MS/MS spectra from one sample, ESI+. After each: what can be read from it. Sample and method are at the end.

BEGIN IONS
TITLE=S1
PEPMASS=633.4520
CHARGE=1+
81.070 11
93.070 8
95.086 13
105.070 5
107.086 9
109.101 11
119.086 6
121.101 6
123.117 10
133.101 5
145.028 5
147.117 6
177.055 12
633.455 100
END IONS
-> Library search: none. No confident formula. Small ions: 147.117 C11H15+, 123.117 C9H15+, 119.086 C9H11+, 109.101 C8H13+, 107.086 C8H11+, 95.086 C7H11+, 93.070 C7H9+, 81.070 C6H9+. tR 7.4 min.

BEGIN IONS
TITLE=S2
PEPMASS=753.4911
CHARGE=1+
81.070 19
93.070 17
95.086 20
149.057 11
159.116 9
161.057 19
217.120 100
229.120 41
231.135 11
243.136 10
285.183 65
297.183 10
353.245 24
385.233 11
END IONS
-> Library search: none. No confident formula. Small ions: 95.086 C7H11+, 93.070 C7H9+, 81.070 C6H9+. tR 7.1 min.

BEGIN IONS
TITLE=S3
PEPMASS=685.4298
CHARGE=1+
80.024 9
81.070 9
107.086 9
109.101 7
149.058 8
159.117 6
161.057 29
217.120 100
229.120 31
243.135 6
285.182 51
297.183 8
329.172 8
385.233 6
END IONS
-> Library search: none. No confident formula. Small ions: 159.117 C12H15+, 109.101 C8H13+, 107.086 C8H11+, 81.070 C6H9+, 80.024 C3H2N3+. tR 6.3 min.

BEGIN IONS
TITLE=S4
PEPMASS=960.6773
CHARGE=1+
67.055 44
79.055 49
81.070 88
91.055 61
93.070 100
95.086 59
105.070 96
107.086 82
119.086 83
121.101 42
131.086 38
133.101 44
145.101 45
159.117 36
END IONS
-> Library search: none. No confident formula. Small ions: 119.086 C9H11+, 107.086 C8H11+, 105.070 C8H9+, 95.086 C7H11+, 93.070 C7H9+, 91.055 C7H7+, 81.070 C6H9+, 79.055 C6H7+. Commonly read as 91.055 (benzyl or tropylium), though other structures fit. tR 6.9 min.

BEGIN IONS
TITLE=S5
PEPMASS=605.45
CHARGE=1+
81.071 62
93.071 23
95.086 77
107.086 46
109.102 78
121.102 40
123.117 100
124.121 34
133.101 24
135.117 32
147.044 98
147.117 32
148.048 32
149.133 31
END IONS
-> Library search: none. No confident formula. Small ions: 149.133 C11H17+, 147.117 C11H15+, 135.117 C10H15+, 123.117 C9H15+, 109.102 C8H13+, 107.086 C8H11+, 95.086 C7H11+, 81.071 C6H9+. tR 7.3 min.

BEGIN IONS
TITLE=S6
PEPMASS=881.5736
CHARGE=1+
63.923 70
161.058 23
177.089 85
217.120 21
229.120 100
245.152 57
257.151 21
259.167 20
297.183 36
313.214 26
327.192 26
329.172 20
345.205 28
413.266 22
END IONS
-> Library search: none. No confident formula. tR 7.0 min.

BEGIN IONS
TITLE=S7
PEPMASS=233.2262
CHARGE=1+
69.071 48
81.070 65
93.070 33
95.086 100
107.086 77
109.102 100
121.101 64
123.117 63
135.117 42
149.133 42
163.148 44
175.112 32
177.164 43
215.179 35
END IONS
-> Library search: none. No confident formula. Small ions: 163.148 C12H19+, 149.133 C11H17+, 123.117 C9H15+, 109.102 C8H13+, 107.086 C8H11+, 95.086 C7H11+, 81.070 C6H9+, 69.071 C5H9+. tR 6.8 min.

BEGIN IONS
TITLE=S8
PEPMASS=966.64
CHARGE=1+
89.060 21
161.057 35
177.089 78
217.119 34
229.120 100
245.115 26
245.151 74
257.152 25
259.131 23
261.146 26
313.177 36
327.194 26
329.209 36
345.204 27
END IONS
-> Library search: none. No confident formula. Small ions: 89.060 C4H9O2+. Commonly read as 89.060 (polyethylene glycol unit), though other structures fit. tR 6.9 min.

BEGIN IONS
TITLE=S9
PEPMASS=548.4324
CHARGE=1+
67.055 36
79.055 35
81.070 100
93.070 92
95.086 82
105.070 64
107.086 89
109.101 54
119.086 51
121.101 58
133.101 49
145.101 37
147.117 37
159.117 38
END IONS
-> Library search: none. No confident formula. Small ions: 133.101 C10H13+, 119.086 C9H11+, 109.101 C8H13+, 107.086 C8H11+, 105.070 C8H9+, 95.086 C7H11+, 93.070 C7H9+, 81.070 C6H9+. tR 7.5 min.

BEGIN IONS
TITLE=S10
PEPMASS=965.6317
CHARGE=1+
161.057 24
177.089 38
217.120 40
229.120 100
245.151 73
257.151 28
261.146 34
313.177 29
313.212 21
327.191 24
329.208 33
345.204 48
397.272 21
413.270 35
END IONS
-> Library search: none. No confident formula. tR 6.8 min.

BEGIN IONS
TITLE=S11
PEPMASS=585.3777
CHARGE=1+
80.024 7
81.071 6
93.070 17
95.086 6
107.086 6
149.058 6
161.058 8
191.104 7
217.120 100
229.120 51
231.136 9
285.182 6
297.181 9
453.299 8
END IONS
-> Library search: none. No confident formula. Small ions: 107.086 C8H11+, 95.086 C7H11+, 93.070 C7H9+. tR 6.5 min.

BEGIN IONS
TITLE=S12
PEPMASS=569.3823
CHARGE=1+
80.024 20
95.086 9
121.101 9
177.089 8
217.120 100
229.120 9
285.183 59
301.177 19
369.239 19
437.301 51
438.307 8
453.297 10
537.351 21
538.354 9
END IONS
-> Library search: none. No confident formula. Small ions: 95.086 C7H11+. tR 6.4 min.

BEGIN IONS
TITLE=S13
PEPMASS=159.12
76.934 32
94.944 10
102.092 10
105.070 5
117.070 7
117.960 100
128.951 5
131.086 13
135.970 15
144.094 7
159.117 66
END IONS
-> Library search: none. No confident formula. tR 7.2 min.

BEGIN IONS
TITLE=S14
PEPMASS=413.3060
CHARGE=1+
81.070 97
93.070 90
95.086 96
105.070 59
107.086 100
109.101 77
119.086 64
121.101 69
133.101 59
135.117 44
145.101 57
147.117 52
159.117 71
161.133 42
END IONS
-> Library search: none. No confident formula. Small ions: 159.117 C12H15+, 133.101 C10H13+, 119.086 C9H11+, 109.101 C8H13+, 107.086 C8H11+, 95.086 C7H11+, 93.070 C7H9+, 81.070 C6H9+. tR 6.9 min.

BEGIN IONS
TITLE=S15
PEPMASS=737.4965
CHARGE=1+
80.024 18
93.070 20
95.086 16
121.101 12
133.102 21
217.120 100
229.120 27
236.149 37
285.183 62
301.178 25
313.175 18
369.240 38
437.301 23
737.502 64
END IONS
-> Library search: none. No confident formula. Small ions: 133.102 C10H13+, 95.086 C7H11+, 93.070 C7H9+. tR 7.1 min.

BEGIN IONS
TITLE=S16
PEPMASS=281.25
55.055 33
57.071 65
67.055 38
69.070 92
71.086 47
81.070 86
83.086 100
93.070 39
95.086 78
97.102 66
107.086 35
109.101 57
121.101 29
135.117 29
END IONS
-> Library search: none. No confident formula. Small ions: 83.086 C6H11+, 81.070 C6H9+, 71.086 C5H11+, 69.070 C5H9+, 67.055 C5H7+, 57.071 C4H9+. tR 6.5 min.

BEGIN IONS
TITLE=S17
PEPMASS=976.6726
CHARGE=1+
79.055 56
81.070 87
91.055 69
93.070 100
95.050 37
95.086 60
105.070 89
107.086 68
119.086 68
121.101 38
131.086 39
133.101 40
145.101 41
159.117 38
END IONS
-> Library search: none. No confident formula. Small ions: 119.086 C9H11+, 107.086 C8H11+, 105.070 C8H9+, 95.086 C7H11+, 93.070 C7H9+, 91.055 C7H7+, 81.070 C6H9+, 79.055 C6H7+. Commonly read as 91.055 (benzyl or tropylium), though other structures fit. tR 6.9 min.

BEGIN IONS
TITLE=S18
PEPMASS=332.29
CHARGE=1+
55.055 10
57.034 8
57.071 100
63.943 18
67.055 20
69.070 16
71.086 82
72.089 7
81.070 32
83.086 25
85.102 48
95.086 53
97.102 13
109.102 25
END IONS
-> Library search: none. No confident formula. Small ions: 109.102 C8H13+, 95.086 C7H11+, 85.102 C6H13+, 83.086 C6H11+, 81.070 C6H9+, 71.086 C5H11+, 69.070 C5H9+, 67.055 C5H7+. tR 6.5 min.

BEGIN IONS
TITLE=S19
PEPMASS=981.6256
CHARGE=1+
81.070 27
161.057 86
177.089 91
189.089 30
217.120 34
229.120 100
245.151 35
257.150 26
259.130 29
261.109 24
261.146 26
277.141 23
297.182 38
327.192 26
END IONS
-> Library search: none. No confident formula. Small ions: 81.070 C6H9+. tR 7.0 min.

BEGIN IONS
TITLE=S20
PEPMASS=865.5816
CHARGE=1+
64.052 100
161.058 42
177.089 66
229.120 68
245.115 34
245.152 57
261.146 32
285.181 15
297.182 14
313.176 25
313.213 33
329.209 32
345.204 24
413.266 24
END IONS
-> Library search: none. No confident formula. tR 7.1 min.

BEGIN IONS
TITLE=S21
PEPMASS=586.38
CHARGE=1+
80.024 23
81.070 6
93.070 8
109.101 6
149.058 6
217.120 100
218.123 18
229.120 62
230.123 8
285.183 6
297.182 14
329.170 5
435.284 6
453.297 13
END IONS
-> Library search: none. No confident formula. Small ions: 109.101 C8H13+, 93.070 C7H9+, 81.070 C6H9+. tR 6.5 min.

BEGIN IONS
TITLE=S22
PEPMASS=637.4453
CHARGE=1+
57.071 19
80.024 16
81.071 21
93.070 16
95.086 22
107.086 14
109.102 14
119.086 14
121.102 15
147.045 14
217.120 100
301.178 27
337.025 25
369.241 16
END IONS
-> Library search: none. No confident formula. Small ions: 119.086 C9H11+, 109.102 C8H13+, 107.086 C8H11+, 95.086 C7H11+, 93.070 C7H9+, 81.071 C6H9+, 80.024 C3H2N3+, 57.071 C4H9+. tR 7.3 min.

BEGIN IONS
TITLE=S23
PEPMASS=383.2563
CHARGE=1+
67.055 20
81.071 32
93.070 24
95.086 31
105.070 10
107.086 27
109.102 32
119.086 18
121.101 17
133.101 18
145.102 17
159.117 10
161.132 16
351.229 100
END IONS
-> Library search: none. No confident formula. Small ions: 133.101 C10H13+, 119.086 C9H11+, 109.102 C8H13+, 107.086 C8H11+, 95.086 C7H11+, 93.070 C7H9+, 81.071 C6H9+, 67.055 C5H7+. tR 6.6 min.

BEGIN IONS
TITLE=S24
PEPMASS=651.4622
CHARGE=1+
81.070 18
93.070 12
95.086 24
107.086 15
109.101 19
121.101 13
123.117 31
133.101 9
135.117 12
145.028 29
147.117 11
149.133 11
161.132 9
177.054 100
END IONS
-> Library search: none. No confident formula. Small ions: 147.117 C11H15+, 135.117 C10H15+, 123.117 C9H15+, 109.101 C8H13+, 107.086 C8H11+, 95.086 C7H11+, 93.070 C7H9+, 81.070 C6H9+. tR 7.4 min.

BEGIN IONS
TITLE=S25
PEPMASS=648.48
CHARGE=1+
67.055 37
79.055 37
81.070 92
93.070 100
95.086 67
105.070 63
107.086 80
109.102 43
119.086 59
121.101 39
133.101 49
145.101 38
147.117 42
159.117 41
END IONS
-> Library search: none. No confident formula. Small ions: 133.101 C10H13+, 119.086 C9H11+, 109.102 C8H13+, 107.086 C8H11+, 105.070 C8H9+, 95.086 C7H11+, 93.070 C7H9+, 81.070 C6H9+. tR 7.2 min.

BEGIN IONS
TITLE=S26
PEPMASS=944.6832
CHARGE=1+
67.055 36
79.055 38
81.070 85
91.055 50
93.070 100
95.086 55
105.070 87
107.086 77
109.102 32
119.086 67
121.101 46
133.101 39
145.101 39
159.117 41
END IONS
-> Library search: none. No confident formula. Small ions: 159.117 C12H15+, 119.086 C9H11+, 107.086 C8H11+, 105.070 C8H9+, 95.086 C7H11+, 93.070 C7H9+, 91.055 C7H7+, 81.070 C6H9+. Commonly read as 91.055 (benzyl or tropylium), though other structures fit. tR 7.4 min.

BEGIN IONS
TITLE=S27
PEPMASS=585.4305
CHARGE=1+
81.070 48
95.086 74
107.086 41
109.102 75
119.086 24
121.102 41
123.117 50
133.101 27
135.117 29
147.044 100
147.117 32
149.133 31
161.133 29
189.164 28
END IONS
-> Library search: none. No confident formula. Small ions: 149.133 C11H17+, 147.117 C11H15+, 135.117 C10H15+, 123.117 C9H15+, 109.102 C8H13+, 107.086 C8H11+, 95.086 C7H11+, 81.070 C6H9+. tR 7.3 min.

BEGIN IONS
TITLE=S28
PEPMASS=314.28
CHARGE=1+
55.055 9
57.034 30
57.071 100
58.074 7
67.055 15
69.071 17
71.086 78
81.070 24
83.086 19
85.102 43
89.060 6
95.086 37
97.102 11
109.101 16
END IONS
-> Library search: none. No confident formula. Small ions: 109.101 C8H13+, 95.086 C7H11+, 85.102 C6H13+, 83.086 C6H11+, 81.070 C6H9+, 71.086 C5H11+, 69.071 C5H9+, 67.055 C5H7+. tR 6.5 min.

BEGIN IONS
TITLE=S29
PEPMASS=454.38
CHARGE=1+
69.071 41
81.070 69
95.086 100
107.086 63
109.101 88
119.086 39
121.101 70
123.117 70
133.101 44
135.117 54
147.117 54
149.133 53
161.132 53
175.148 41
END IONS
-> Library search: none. No confident formula. Small ions: 149.133 C11H17+, 147.117 C11H15+, 135.117 C10H15+, 123.117 C9H15+, 109.101 C8H13+, 107.086 C8H11+, 95.086 C7H11+, 81.070 C6H9+. tR 6.3 min.

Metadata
Sample origin: Euphorbiaceae
Acquired on: Q-Exactive Plus
Preparation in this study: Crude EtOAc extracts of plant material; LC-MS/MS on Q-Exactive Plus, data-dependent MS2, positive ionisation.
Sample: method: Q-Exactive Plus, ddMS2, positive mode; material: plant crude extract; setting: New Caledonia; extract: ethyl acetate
Project: New Caledonian Euphorbiaceae part2
